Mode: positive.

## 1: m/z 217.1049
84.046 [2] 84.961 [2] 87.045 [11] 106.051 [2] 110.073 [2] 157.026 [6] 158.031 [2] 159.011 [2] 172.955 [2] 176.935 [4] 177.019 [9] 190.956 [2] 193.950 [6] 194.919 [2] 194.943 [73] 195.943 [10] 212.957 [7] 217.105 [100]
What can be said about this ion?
Likely inorganic or metal-containing ion. Estimated probability 0.80. tR 0.8 min.

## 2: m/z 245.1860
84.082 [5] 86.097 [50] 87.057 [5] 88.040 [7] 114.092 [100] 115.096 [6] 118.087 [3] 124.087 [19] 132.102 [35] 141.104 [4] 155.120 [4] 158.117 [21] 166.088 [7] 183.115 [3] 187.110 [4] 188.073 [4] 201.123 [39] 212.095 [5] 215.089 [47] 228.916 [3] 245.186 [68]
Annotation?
C12H25N2O3+; most likely C12H24N2O3 as [M+H]+. No structure assigned. Class: Carboxylic acids and derivatives. Estimated probability 0.78. tR 0.8 min.
Ranked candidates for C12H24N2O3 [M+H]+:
  2-(6-aminohexanoylamino)-4-methylpentanoic acid, CC(C)CC(NC(=O)CCCCCN)C(=O)O, p=0.38
  other, p=0.62
Fragment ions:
  86.097 C5H12N+
  88.040 C3H6NO2+
  114.092 C6H12NO+
  132.102 C6H14NO2+
  158.117 C8H16NO2+ (C4H9NO lost)
  201.123 C9H17N2O3+ (C3H8 lost)
  245.186 C12H25N2O3+ (precursor)

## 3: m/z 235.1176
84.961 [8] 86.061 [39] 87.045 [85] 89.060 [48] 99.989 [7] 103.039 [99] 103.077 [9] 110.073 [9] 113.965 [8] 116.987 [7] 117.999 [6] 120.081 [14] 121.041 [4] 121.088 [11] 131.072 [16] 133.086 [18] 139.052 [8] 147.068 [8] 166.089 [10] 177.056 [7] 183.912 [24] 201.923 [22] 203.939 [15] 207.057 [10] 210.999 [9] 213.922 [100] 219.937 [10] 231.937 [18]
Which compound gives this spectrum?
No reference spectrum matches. No confident formula. Precursor loses C6H10O4 to 89.060. Small ions: 120.081 C8H10N+, 103.039 C4H7O3+, 89.060 C4H9O2+, 87.045 C4H7O2+, 86.061 C4H8NO+. tR 0.8 min.

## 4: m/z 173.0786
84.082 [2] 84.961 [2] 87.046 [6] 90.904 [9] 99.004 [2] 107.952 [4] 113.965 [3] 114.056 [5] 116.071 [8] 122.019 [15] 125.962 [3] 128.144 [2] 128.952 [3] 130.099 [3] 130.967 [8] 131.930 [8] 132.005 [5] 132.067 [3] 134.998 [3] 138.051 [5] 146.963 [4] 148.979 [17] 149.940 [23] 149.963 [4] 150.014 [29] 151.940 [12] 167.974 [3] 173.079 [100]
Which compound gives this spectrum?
Ion formula probably C6H14NaO4+. This spectrum alone may not be enough to confirm it. tR 0.8 min.

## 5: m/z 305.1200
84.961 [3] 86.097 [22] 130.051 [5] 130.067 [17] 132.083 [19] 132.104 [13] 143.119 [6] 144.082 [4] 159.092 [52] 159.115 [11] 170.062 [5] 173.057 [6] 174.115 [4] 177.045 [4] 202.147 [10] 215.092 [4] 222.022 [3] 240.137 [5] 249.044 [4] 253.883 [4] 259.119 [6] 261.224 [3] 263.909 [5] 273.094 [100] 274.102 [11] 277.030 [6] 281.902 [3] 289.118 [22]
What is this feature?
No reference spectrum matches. No confident formula. Precursor loses CH4O to 273.094. Small ions: 86.097 C5H12N+. tR 0.8 min.

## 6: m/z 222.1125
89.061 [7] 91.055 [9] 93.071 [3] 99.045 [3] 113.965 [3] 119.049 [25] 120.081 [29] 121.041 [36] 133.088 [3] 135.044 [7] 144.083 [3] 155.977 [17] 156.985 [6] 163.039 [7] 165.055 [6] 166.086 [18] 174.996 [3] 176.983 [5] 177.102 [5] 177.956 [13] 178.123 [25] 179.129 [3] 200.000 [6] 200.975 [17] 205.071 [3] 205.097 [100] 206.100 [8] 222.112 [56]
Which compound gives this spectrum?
C12H16NO3+; most likely C12H15NO3 as [M+H]+. No structure assigned. Much of the strong signal is not assigned to this ion. tR 0.8 min.

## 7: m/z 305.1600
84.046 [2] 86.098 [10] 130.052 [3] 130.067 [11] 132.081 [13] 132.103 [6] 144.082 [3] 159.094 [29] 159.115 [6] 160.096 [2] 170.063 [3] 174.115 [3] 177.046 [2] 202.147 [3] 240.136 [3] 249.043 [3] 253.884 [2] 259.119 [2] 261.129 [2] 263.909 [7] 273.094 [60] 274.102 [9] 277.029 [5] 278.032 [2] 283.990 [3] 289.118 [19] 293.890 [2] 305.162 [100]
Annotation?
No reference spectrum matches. No confident formula. Small ions: 144.082 C10H10N+, 132.081 C9H10N+. tR 0.8 min.

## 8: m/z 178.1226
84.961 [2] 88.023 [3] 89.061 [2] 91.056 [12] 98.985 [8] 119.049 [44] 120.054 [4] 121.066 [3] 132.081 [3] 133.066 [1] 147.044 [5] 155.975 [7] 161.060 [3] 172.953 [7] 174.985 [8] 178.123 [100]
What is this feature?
Ion formula C11H16NO+; adduct and structure open. tR 0.9 min.

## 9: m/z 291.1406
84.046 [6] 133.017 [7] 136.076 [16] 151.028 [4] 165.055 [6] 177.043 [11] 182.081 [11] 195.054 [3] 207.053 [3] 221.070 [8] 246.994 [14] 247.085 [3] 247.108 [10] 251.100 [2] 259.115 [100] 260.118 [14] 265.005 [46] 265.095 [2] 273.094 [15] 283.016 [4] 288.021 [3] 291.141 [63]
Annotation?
Probably not a sample metabolite as such: calcium adduct ion, CaC11H27N2O2S+. Estimated probability 0.54. tR 0.9 min.

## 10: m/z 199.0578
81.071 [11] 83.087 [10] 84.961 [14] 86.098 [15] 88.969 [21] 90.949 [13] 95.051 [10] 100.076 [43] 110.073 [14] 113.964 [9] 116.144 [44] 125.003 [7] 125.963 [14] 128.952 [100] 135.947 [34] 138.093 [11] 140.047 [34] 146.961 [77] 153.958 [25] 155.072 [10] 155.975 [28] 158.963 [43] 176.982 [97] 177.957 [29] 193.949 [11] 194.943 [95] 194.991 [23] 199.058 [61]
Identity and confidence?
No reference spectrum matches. No confident formula. tR 0.9 min.

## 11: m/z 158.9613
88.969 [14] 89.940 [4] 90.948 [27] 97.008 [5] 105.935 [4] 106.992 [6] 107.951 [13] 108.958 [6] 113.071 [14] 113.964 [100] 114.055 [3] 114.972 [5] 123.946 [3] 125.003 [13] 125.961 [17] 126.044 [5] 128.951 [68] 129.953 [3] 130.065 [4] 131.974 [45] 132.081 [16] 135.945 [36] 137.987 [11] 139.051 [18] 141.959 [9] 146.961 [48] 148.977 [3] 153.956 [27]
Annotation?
Likely inorganic or metal-containing ion. Estimated probability 0.80. tR 0.9 min.

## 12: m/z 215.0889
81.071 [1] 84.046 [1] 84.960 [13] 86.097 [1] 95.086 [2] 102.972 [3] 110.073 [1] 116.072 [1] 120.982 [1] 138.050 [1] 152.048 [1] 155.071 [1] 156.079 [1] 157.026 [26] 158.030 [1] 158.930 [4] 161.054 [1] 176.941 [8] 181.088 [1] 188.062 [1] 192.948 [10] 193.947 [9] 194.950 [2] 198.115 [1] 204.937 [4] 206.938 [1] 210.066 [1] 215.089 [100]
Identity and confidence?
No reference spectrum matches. No confident formula. tR 0.9 min.

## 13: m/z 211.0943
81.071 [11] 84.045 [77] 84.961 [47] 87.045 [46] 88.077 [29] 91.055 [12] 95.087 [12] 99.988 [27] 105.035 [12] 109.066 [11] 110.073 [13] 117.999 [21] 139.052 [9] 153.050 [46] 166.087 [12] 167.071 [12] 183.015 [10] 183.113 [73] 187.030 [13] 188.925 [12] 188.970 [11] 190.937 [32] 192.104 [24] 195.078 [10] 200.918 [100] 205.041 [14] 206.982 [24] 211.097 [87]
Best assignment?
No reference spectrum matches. No confident formula. Small ions: 87.045 C4H7O2+, 81.071 C6H9+. tR 0.9 min.

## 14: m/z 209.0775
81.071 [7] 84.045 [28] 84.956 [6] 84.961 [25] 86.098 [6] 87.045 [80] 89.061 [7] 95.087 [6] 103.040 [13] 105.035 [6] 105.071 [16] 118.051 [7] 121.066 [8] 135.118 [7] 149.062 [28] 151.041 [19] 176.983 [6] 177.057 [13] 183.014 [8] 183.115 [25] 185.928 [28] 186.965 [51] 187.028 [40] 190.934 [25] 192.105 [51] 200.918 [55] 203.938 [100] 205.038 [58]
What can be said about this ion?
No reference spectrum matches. No confident formula. Small ions: 118.051 C4H8NO3+, 87.045 C4H7O2+, 81.071 C6H9+. tR 0.9 min.

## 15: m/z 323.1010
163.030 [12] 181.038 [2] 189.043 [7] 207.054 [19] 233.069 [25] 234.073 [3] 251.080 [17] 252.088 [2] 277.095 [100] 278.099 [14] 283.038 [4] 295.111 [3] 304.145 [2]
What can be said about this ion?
Likely metal adduct ion. Estimated probability 0.51. tR 0.9 min.

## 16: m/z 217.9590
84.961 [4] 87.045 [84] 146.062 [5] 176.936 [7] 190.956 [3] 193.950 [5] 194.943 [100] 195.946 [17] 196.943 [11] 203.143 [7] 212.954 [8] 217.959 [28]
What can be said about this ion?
Likely inorganic or metal-containing ion. Estimated probability 0.80. tR 0.9 min.

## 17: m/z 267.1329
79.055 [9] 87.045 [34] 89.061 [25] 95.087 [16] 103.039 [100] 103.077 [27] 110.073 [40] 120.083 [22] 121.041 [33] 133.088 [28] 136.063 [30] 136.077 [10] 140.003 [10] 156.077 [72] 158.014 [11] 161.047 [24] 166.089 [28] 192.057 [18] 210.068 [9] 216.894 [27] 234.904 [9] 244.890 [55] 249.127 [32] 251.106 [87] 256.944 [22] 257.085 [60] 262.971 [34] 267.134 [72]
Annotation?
Ion formula probably C13H19N2O4+. This scan alone may not settle the call. tR 0.9 min.

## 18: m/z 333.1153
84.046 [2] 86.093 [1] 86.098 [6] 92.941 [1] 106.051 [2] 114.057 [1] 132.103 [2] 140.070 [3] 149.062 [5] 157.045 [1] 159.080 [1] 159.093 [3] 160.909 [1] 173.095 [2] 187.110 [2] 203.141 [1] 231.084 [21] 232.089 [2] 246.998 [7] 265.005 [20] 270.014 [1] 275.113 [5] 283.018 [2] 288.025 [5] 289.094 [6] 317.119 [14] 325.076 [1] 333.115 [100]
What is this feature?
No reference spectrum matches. No confident formula. Small ions: 132.103 C6H14NO2+, 106.051 C3H8NO3+, 84.046 C4H6NO+. tR 1.0 min.

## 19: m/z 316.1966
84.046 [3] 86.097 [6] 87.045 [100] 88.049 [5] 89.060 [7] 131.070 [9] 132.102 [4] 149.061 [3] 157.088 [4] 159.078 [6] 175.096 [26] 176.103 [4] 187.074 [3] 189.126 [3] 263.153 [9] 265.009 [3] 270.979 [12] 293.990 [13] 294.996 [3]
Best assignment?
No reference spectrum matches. No confident formula. Small ions: 89.060 C4H9O2+, 87.045 C4H7O2+, 86.097 C5H12N+. tR 1.0 min.

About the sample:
Organism or sample type: Homo sapiens
Mass spectrometer: Q Exactive
Preparation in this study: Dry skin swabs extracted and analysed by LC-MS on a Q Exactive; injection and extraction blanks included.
Clinical group: pre rupture
Material: skin swab, left hip (dry swab)
Time: 0 days since placement
Project: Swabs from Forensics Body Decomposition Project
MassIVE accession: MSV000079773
